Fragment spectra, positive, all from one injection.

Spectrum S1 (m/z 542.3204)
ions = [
    (60.0809,2),
    (67.0542,1),
    (69.0698,1),
    (71.0729,1),
    (81.0697,2),
    (86.0962,17,"C5H12N+"),
    (95.0853,2),
    (104.1068,100,"C5H14NO+"),
    (105.1101,2),
    (109.1009,1),
    (146.9814,23,"C2H5NaO4P+"),
    (285.0323,1),
    (337.2728,5,"C21H37O3+"),
    (439.2207,1),
    (483.2471,48,"C23H41NaO7P+ (C3H9N lost)"),
    (484.2503,6),
    (524.1838,3),
    (542.3210,17,"C26H50NNaO7P+ precursor")
]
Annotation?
C26H50NNaO7P+; most likely C26H50NO7P as [M+Na]+. No structure assigned. Likely class: Glycerophospholipids. RT 6.2 min.

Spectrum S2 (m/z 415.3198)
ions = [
    (57.0337,3),
    (58.0653,13),
    (69.0698,18,"C5H9+"),
    (81.0697,5,"C6H9+"),
    (95.0853,4),
    (97.0646,5,"C6H9O+"),
    (107.0853,9,"C8H11+"),
    (109.1010,9,"C8H13+"),
    (115.0751,4,"C6H11O2+"),
    (119.0853,5,"C9H11+"),
    (121.1009,12,"C9H13+"),
    (125.0958,16,"C8H13O+"),
    (131.0851,3),
    (133.1009,6,"C10H13+"),
    (135.1166,3),
    (145.1010,6,"C11H13+"),
    (147.1165,10,"C11H15+"),
    (157.1008,18,"C12H13+"),
    (159.1165,11,"C12H15+"),
    (171.1164,5,"C13H15+"),
    (171.1489,3),
    (173.1319,3),
    (175.1114,6,"C12H15O+"),
    (197.1322,4,"C15H17+"),
    (200.0912,5),
    (211.1479,3),
    (253.1945,53,"C19H25+ (C8H18O3 lost)"),
    (254.1977,7),
    (256.1803,3),
    (269.1893,7,"C19H25O+ (C8H18O2 lost)"),
    (271.2050,100,"C19H27O+ (C8H16O2 lost)"),
    (272.2084,12),
    (283.2412,4),
    (312.1699,8),
    (398.2675,6),
    (415.3194,26,"C27H43O3+ precursor")
]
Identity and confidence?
[M+H]+ of C27H42O3; probably diosgenin, CC1CCC2(OC1)OC1CC3C4CC=C5CC(O)CCC5(C)C4CCC3(C)C1C2C or a near isomer. RT 6.1 min.
Possible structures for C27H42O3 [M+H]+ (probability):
- diosgenin, CC1CCC2(OC1)OC1CC3C4CC=C5CC(O)CCC5(C)C4CCC3(C)C1C2C 23%
- CC1CCC2(OC1)OC1CC3C4CC(O)C5CC=CCC5(C)C4CCC3(C)C1C2C 7%
- Pseudodiosgenin, CC1=C(CCC(C)CO)OC2CC3C4CC=C5CC(O)CCC5(C)C4CCC3(C)C12 4%
- other 66%

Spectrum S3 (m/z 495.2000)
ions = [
    (86.0963,2),
    (91.0541,2),
    (103.0539,2),
    (106.0650,2),
    (120.0806,13,"C8H10N+"),
    (130.0650,2),
    (131.0489,32,"C9H7O+"),
    (132.0524,2),
    (133.0759,2),
    (145.0757,19,"C9H9N2+"),
    (157.0758,3),
    (183.0546,1),
    (184.0730,21),
    (185.0765,1),
    (200.0818,2),
    (205.0975,1),
    (233.1073,6,"C16H13N2+"),
    (261.1018,35,"C17H13N2O+"),
    (262.1073,7),
    (263.1172,7,"C17H15N2O+"),
    (273.0730,3),
    (275.1173,100,"C18H15N2O+"),
    (276.1202,12),
    (287.1169,1),
    (288.1126,1),
    (302.1283,3),
    (313.0963,1),
    (330.1229,10,"C20H16N3O2+ (C9H11NO2 lost)"),
    (331.1269,2),
    (347.1493,1),
    (386.1360,2),
    (453.1869,2),
    (454.2232,2),
    (477.1945,9),
    (478.1969,2),
    (495.2021,59,"C29H27N4O4+ precursor")
]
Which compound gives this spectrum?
C29H27N4O4+; most likely C29H26N4O4 as [M+H]+. No structure assigned. Likely class: Carboxylic acids and derivatives. RT 5.9 min.

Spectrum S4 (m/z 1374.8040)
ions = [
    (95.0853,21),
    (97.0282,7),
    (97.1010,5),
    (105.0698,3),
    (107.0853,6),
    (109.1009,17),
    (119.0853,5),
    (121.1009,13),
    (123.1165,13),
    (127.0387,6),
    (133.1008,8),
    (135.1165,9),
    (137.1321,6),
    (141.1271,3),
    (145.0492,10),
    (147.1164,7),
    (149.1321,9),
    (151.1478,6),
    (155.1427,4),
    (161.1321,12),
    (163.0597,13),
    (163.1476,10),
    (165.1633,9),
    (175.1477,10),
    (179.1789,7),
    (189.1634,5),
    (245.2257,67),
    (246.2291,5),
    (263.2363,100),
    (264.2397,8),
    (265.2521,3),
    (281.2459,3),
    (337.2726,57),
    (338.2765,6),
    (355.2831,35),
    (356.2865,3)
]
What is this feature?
Small ions: 165.1633 C12H21+, 163.1476 C12H19+, 161.1321 C12H17+, 151.1478 C11H19+, 149.1321 C11H17+, 147.1164 C11H15+, 137.1321 C10H17+, 135.1165 C10H15+, 133.1008 C10H13+, 127.0387 C6H7O3+, 123.1165 C9H15+, 121.1009 C9H13+, 109.1009 C8H13+, 107.0853 C8H11+, 97.1010 C7H13+, 97.0282 C5H5O2+, 95.0853 C7H11+. RT 6.2 min.

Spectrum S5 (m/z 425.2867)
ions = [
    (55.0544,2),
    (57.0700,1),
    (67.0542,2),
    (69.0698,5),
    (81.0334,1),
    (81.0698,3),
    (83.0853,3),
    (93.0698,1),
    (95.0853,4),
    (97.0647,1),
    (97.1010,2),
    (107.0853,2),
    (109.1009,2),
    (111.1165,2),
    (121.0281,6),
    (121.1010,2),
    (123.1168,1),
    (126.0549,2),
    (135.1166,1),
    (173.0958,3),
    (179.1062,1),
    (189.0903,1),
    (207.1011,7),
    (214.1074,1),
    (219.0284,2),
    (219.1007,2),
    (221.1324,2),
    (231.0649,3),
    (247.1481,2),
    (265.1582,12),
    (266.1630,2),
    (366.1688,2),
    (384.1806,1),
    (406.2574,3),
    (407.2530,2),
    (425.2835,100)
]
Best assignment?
Small ions: 135.1166 C10H15+, 126.0549 C6H8NO2+, 123.1168 C9H15+, 121.1010 C9H13+, 111.1165 C8H15+, 109.1009 C8H13+, 107.0853 C8H11+, 97.1010 C7H13+, 97.0647 C6H9O+, 95.0853 C7H11+, 93.0698 C7H9+, 83.0853 C6H11+, 81.0698 C6H9+, 81.0334 C5H5O+, 69.0698 C5H9+, 67.0542 C5H7+, 57.0700 C4H9+, 55.0544 C4H7+. RT 6.1 min.

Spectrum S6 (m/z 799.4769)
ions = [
    (83.0102,4,"C2H4NaO2+"),
    (84.0180,2),
    (95.0101,5,"C3H4NaO2+"),
    (96.0180,5),
    (97.0258,3,"C3H6NaO2+"),
    (111.0051,3,"C3H4NaO3+"),
    (112.0129,4),
    (113.0207,13,"C3H6NaO3+"),
    (125.0207,2,"C4H6NaO3+"),
    (126.0286,3),
    (127.0363,4,"C4H8NaO3+"),
    (128.0442,3),
    (129.0154,2,"C3H6NaO4+"),
    (141.0521,2,"C5H10NaO3+"),
    (156.0388,3),
    (157.0468,5,"C5H10NaO4+"),
    (169.0467,9,"C6H10NaO4+"),
    (185.0417,14,"C6H10NaO5+"),
    (186.0491,4),
    (201.0365,35,"C6H10NaO6+"),
    (202.0438,5),
    (203.0521,6,"C6H12NaO6+"),
    (270.1067,5),
    (271.1149,2,"C11H20NaO6+"),
    (291.2293,2,"C17H32NaO2+"),
    (299.1459,2,"C13H24NaO6+"),
    (327.1759,2,"C15H28NaO6+"),
    (369.1866,3,"C17H30NaO7+"),
    (437.2869,2,"C23H42NaO6+"),
    (453.2810,22,"C23H42NaO7+"),
    (454.2858,5),
    (551.3548,9),
    (552.3570,2),
    (637.4263,4,"C34H62NaO9+ (C6H10O5 lost)"),
    (665.4197,2,"C35H62NaO10+ (C5H10O4 lost)"),
    (799.4784,100,"C40H72NaO14+ precursor")
]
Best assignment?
Tentative composition C40H72NaO14+. RT 6.3 min.
Possible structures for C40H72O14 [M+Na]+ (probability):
- Roselipin 1B, CCC(C)CC(C)CC(C)C(OC1OC(CO)C(O)C(O)C1O)C(C)C=C(C)C(O)C(C)C=C(C)C(O)C(C)C=C(C)C(=O)OCC(O)C(O)C(O)CO 27%
- CCC(C)CC(C)CC(C)C(OC1OC(CO)C(O)C(O)C1O)C(C)C=C(C)CC(C)(O)C=C(C)C(O)C(C)C=C(C)C(=O)OCC(O)C(O)C(O)CO 3%
- other 70%

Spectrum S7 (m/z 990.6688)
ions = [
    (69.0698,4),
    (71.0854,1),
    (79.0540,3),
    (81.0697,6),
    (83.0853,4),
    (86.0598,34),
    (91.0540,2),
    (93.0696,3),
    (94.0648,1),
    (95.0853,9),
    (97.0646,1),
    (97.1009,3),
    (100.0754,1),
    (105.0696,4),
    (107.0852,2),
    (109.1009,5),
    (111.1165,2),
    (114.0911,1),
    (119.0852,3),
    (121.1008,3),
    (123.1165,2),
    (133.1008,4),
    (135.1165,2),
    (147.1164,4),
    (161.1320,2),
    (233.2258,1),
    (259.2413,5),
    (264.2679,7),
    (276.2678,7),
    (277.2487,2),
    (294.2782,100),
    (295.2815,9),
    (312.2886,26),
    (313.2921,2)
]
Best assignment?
Small ions: 109.1009 C8H13+, 95.0853 C7H11+, 86.0598 C4H8NO+, 81.0697 C6H9+. RT 6.2 min.

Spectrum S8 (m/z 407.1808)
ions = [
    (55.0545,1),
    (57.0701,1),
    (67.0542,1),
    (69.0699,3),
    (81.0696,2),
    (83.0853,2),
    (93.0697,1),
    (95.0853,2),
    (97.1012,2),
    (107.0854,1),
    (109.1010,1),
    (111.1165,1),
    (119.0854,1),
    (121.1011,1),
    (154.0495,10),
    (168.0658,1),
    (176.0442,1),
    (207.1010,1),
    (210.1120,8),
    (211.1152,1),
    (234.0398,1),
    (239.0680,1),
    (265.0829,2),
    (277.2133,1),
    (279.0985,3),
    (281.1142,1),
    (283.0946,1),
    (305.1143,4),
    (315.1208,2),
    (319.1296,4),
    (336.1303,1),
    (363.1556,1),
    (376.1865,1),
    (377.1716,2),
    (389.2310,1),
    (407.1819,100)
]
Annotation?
Neutral losses: CH2O to 377.1716. Small ions: 168.0658 C8H10NO3+, 154.0495 C7H8NO3+, 121.1011 C9H13+, 119.0854 C9H11+, 111.1165 C8H15+, 109.1010 C8H13+, 107.0854 C8H11+, 97.1012 C7H13+, 95.0853 C7H11+, 93.0697 C7H9+, 83.0853 C6H11+, 81.0696 C6H9+, 69.0699 C5H9+, 67.0542 C5H7+, 57.0701 C4H9+, 55.0545 C4H7+. RT 6.1 min.

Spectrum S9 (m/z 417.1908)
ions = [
    (58.0653,11),
    (69.0698,10,"C5H9+"),
    (74.0235,11),
    (81.0697,8,"C6H9+"),
    (83.0489,9,"C5H7O+"),
    (85.0646,6,"C5H9O+"),
    (97.0646,8,"C6H9O+"),
    (107.0853,7,"C8H11+"),
    (109.0646,9,"C7H9O+"),
    (109.1009,6,"C8H13+"),
    (119.0852,8,"C9H11+"),
    (121.1009,9,"C9H13+"),
    (127.0750,19,"C7H11O2+"),
    (134.0959,20),
    (139.0386,46,"C7H7O3+"),
    (143.0809,12),
    (152.0701,7),
    (157.1007,11,"C12H13+"),
    (158.1042,7),
    (167.0700,18,"C9H11O3+"),
    (200.0913,11),
    (217.1215,9,"C14H17O2+"),
    (219.1003,22,"C13H15O3+ (C10H14O4 lost)"),
    (220.0955,8),
    (245.1166,37,"C15H17O3+ (C8H12O4 lost)"),
    (253.1945,12,"C19H25+ (C4H4O7 lost)"),
    (254.1977,30),
    (261.1114,28,"C15H17O4+ (C8H12O3 lost)"),
    (271.2049,19,"C19H27O+ (C4H2O6 lost)"),
    (272.2084,48),
    (273.1117,14,"C16H17O4+ (C7H12O3 lost)"),
    (273.2111,6),
    (304.1648,6),
    (398.2690,11),
    (399.1519,10),
    (417.1898,100,"C23H29O7+ precursor")
]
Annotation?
Tentative composition C23H29O7+. A better scan would help confirm this. RT 6.0 min.

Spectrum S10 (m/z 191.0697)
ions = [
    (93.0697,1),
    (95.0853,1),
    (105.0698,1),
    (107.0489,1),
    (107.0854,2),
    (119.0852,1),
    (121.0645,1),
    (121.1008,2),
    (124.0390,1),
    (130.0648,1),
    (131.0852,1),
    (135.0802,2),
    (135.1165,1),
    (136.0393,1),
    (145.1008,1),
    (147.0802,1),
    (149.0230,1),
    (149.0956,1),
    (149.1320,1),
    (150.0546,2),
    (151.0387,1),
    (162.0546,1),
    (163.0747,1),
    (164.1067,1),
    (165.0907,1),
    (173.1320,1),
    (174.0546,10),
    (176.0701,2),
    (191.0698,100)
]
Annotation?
Reads as calcium adduct ion (CaC5H15N2O3+). RT 5.9 min.

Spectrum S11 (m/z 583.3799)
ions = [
    (72.0806,1),
    (86.0962,1),
    (95.0853,1),
    (121.1009,1),
    (161.1320,1),
    (177.1634,1,"C13H21+"),
    (184.1328,1),
    (215.1631,1),
    (237.1455,8,"C12H22NaO3+"),
    (238.1490,1),
    (239.1634,1),
    (253.1537,1),
    (309.2055,1,"C18H29O4+"),
    (351.2137,1),
    (367.2074,5,"C18H32NaO6+"),
    (369.2236,23,"C18H34NaO6+"),
    (370.2270,2),
    (479.3335,1,"C26H48NaO6+ (C4H8O3 lost)"),
    (583.3798,100,"C30H56NaO9+ precursor")
]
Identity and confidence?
C30H56NaO9+; most likely C30H56O9 as [M+Na]+. No structure assigned. Another ion of the same compound would help confirm this. RT 6.1 min.

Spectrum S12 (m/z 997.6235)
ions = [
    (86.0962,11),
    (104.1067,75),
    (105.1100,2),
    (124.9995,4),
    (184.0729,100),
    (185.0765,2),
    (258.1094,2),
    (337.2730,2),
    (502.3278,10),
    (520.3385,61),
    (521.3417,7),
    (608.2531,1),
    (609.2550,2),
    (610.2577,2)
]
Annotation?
Small ions: 104.1067 C5H14NO+, 86.0962 C5H12N+. Possible markers: 104.1067 (choline). RT 6.2 min.

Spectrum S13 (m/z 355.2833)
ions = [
    (55.0544,16,"C4H7+"),
    (57.0701,17,"C4H9+"),
    (67.0542,56,"C5H7+"),
    (69.0698,36,"C5H9+"),
    (74.0235,18),
    (79.0541,13,"C6H7+"),
    (81.0697,99,"C6H9+"),
    (83.0853,40,"C6H11+"),
    (91.0539,13,"C7H7+"),
    (93.0697,22,"C7H9+"),
    (95.0853,100,"C7H11+"),
    (97.0646,12,"C6H9O+"),
    (97.1010,34,"C7H13+"),
    (107.0853,23,"C8H11+"),
    (109.1010,69,"C8H13+"),
    (111.1165,14,"C8H15+"),
    (119.0853,18,"C9H11+"),
    (121.1009,46,"C9H13+"),
    (123.1165,43,"C9H15+"),
    (133.1009,30,"C10H13+"),
    (135.1166,26,"C10H15+"),
    (137.1321,19,"C10H17+"),
    (147.1164,22,"C11H15+"),
    (149.1321,25,"C11H17+"),
    (151.1478,15,"C11H19+"),
    (161.1321,27,"C12H17+ (C9H22O4 lost)"),
    (163.1477,28,"C12H19+ (C9H20O4 lost)"),
    (165.1635,14,"C12H21+ (C9H18O4 lost)"),
    (175.1479,23,"C13H19+ (C8H20O4 lost)"),
    (179.1790,11,"C13H23+ (C8H16O4 lost)"),
    (189.1635,11,"C14H21+ (C7H18O4 lost)"),
    (245.2259,89,"C18H29+ (C3H10O4 lost)"),
    (246.2289,11),
    (263.2364,100,"C18H31O+ (C3H8O3 lost)"),
    (337.2727,63,"C21H37O3+ (H2O lost)"),
    (355.2823,13,"C21H39O4+ precursor")
]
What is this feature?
C21H39O4+; most likely C21H38O4 as [M+H]+. No structure assigned. RT 6.0 min.

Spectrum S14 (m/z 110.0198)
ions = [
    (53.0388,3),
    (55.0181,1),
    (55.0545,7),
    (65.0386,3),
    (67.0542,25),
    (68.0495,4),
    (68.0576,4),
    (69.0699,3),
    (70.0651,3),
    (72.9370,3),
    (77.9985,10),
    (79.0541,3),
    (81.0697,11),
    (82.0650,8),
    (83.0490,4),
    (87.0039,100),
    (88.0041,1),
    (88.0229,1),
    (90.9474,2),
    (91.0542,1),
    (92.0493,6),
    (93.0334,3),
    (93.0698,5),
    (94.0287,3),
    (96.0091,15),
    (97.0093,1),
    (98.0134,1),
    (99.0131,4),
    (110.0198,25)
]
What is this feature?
No confident match or formula. RT 6.3 min.

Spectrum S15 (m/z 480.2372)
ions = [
    (67.0542,11,"C5H7+"),
    (69.0698,10,"C5H9+"),
    (70.0651,10,"C4H8N+"),
    (81.0698,15,"C6H9+"),
    (82.0730,5),
    (83.0490,17,"C5H7O+"),
    (83.0854,7,"C6H11+"),
    (95.0853,12,"C7H11+"),
    (109.1010,5,"C8H13+"),
    (114.0548,8,"C5H8NO2+"),
    (116.0703,10,"C5H10NO2+"),
    (121.1009,12,"C9H13+"),
    (133.1009,6,"C10H13+"),
    (139.0387,58,"C7H7O3+"),
    (147.0801,5,"C10H11O+"),
    (161.0959,8,"C11H13O+"),
    (167.0702,7,"C9H11O3+"),
    (173.0957,52,"C12H13O+"),
    (179.0699,8,"C10H11O3+"),
    (183.1163,5,"C14H15+"),
    (187.1115,7,"C13H15O+"),
    (205.0854,13,"C12H13O3+"),
    (211.1112,20,"C15H15O+"),
    (212.1181,6),
    (215.1060,6,"C14H15O2+"),
    (219.1009,6,"C13H15O3+"),
    (222.1121,6,"C12H16NO3+"),
    (243.1010,11,"C15H15O3+"),
    (307.2818,14),
    (323.1634,9,"C21H23O3+ (C7H11NO3 lost)"),
    (337.1794,7,"C22H25O3+ (C6H9NO3 lost)"),
    (337.2727,17),
    (338.2763,100),
    (339.2790,20),
    (365.1736,42,"C23H25O4+ (C5H9NO2 lost)"),
    (366.1776,5)
]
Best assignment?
C28H34NO6+; most likely C28H33NO6 as [M+H]+. No structure assigned. RT 6.1 min.

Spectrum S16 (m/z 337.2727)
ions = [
    (55.0544,16,"C4H7+"),
    (57.0337,10,"C3H5O+"),
    (57.0701,5,"C4H9+"),
    (67.0542,41,"C5H7+"),
    (69.0698,30,"C5H9+"),
    (74.0235,5),
    (79.0541,10,"C6H7+"),
    (81.0697,52,"C6H9+"),
    (83.0853,20,"C6H11+"),
    (91.0540,8,"C7H7+"),
    (93.0697,18,"C7H9+"),
    (95.0853,50,"C7H11+"),
    (97.0646,4,"C6H9O+"),
    (97.1010,12,"C7H13+"),
    (105.0697,7,"C8H9+"),
    (107.0853,13,"C8H11+"),
    (109.1010,25,"C8H13+"),
    (119.0853,9,"C9H11+"),
    (121.1009,15,"C9H13+"),
    (123.1165,11,"C9H15+"),
    (125.0230,5,"C6H5O3+"),
    (133.1009,10,"C10H13+"),
    (135.1165,9,"C10H15+"),
    (137.1323,5,"C10H17+"),
    (147.1165,6,"C11H15+ (C10H22O3 lost)"),
    (149.1321,6,"C11H17+ (C10H20O3 lost)"),
    (154.0495,7),
    (161.1321,5,"C12H17+ (C9H20O3 lost)"),
    (163.1478,4,"C12H19+ (C9H18O3 lost)"),
    (175.1478,4,"C13H19+ (C8H18O3 lost)"),
    (245.2260,4,"C18H29+ (C3H8O3 lost)"),
    (263.2365,6,"C18H31O+ (C3H6O2 lost)"),
    (276.2680,8),
    (306.2054,13),
    (320.2574,4),
    (337.2727,100,"C21H37O3+ precursor")
]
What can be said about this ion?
Tentatively the lipid MG 18:2 (C21H38O4, [M+H-H2O]+). RT 6.2 min.

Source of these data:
Species named by the depositors: Alternaria
Instrument: Q Exactive
Method: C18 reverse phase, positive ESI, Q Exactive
Material: fungal culture extract
Extract: ethyl acetate
Time: 3 weeks
Data set: Chemical and Genetic Fungal Diversity
Repository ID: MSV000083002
